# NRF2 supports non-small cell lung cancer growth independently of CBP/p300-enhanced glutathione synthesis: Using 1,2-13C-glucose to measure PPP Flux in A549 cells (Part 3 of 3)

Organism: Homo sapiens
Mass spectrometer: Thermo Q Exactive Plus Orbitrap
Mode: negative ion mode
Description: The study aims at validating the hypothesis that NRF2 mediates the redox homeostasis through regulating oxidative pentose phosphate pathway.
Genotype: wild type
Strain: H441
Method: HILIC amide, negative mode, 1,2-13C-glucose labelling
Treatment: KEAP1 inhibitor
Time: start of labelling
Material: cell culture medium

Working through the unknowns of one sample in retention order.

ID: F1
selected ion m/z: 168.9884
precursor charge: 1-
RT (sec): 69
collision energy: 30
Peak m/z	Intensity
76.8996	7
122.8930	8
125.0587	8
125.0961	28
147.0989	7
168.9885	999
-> Reads as inorganic or metal-containing ion. This scan alone may not settle the call.

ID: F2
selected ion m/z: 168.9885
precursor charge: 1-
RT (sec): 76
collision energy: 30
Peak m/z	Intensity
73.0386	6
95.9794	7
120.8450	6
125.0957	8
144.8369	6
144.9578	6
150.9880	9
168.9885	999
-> Reads as inorganic or metal-containing ion.

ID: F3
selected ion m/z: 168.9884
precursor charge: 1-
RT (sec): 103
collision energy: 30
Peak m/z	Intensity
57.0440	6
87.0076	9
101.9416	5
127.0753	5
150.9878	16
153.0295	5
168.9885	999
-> Reads as inorganic or metal-containing ion. This scan alone may not settle the call.

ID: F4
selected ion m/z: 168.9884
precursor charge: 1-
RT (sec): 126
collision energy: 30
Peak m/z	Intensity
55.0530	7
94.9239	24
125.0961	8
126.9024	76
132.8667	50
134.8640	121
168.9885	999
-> Reads as inorganic or metal-containing ion.

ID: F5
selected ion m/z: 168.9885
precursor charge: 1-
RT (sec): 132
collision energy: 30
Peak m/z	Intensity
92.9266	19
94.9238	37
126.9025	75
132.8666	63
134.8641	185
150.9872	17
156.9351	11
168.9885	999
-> Reads as inorganic or metal-containing ion.

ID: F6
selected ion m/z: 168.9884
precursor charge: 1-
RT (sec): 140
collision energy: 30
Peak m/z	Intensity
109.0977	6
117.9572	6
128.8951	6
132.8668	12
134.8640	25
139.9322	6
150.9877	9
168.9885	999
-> Reads as inorganic or metal-containing ion.

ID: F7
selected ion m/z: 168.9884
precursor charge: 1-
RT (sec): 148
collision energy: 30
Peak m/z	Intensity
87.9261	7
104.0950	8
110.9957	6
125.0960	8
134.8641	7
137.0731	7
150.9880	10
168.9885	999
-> Reads as inorganic or metal-containing ion. This scan alone may not settle the call.

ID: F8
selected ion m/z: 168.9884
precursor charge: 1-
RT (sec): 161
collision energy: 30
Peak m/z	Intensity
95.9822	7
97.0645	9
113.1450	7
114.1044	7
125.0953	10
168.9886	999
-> Reads as inorganic or metal-containing ion. This scan alone may not settle the call.

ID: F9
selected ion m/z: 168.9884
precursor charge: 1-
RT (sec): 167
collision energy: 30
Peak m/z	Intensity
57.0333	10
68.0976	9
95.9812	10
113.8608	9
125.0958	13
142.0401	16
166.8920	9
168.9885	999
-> Reads as inorganic or metal-containing ion. This scan alone may not settle the call.

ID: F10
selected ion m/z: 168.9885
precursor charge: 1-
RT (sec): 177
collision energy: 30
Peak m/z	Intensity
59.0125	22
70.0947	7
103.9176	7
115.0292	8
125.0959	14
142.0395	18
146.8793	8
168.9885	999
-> Reads as inorganic or metal-containing ion. This scan alone may not settle the call.

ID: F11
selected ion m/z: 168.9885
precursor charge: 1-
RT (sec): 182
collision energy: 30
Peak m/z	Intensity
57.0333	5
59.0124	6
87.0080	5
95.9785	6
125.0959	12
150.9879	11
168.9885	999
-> Reads as inorganic or metal-containing ion. This scan alone may not settle the call.

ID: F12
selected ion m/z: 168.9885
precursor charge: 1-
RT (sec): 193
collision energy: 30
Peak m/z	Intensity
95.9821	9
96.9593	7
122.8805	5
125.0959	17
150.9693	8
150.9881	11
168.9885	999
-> Reads as inorganic or metal-containing ion.

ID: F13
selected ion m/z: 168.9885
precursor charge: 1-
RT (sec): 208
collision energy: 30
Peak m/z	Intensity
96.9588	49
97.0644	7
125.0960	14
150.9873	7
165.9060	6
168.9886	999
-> Reads as inorganic or metal-containing ion. This scan alone may not settle the call.

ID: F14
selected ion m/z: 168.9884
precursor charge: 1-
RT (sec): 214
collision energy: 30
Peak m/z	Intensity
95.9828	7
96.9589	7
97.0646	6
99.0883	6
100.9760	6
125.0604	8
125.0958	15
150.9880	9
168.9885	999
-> Reads as inorganic or metal-containing ion. This scan alone may not settle the call.

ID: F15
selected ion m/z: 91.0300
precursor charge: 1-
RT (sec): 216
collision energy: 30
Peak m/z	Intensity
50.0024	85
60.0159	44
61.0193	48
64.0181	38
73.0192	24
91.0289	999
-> Likely formula C5H4N2 ([M-H]-, ion C5H3N2-). This scan alone may not settle the call.
Annotated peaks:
  50.0024 C3N- (loss of C2H3N)
  64.0181 C4H2N- (loss of HCN)
  91.0289 C5H3N2- (precursor)
Candidates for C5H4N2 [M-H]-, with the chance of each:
  Pyrrole-2-carbonitrile, N#Cc1ccc[nH]1 (0.31)
  1H-pyrrole-3-carbonitrile, N#Cc1cc[nH]c1 (0.05)
  pent-2-enedinitrile, N#CC=CCC#N (0.03)
  not listed (0.61)

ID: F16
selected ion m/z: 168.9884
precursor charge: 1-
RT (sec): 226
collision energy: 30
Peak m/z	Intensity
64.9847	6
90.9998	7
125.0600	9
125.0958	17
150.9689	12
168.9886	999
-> Reads as inorganic or metal-containing ion. This scan alone may not settle the call.

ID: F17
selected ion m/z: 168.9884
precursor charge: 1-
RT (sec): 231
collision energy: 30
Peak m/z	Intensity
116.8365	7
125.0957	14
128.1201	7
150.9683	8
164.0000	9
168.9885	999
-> Reads as inorganic or metal-containing ion. This scan alone may not settle the call.

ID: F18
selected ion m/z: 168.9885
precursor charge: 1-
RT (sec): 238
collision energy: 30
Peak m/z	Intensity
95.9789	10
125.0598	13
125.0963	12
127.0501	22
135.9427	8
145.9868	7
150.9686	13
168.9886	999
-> Reads as inorganic or metal-containing ion. This scan alone may not settle the call.

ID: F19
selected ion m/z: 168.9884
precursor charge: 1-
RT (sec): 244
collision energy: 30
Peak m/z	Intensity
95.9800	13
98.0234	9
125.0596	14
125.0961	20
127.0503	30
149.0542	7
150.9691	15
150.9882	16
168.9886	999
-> Reads as inorganic or metal-containing ion. This scan alone may not settle the call.

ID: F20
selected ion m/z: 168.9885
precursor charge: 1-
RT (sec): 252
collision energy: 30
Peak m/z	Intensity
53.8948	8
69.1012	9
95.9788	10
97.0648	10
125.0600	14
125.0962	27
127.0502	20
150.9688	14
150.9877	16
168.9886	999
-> Reads as inorganic or metal-containing ion. This scan alone may not settle the call.

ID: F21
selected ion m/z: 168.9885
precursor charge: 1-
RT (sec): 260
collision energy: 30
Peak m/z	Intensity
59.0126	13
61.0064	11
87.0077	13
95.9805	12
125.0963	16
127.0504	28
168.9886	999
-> Reads as inorganic or metal-containing ion. This scan alone may not settle the call.

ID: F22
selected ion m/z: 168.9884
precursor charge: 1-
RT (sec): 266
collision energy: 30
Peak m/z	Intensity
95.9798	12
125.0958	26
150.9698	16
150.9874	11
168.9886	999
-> Reads as inorganic or metal-containing ion.
